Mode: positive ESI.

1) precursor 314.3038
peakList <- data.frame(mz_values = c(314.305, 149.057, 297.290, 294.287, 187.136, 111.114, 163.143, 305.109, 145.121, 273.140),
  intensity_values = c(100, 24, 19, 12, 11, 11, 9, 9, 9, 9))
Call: Ion formula probably C19H40NO2+. Observed at 7.0 min.

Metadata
Organism or sample type: Homo sapiens
Mass spectrometer: impact
Material: feces
Clinical group: healthy
Method: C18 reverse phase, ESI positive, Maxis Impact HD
Extract: ethanol-water (9:1)
Time: day 12
Dataset: Malawi Legume Study
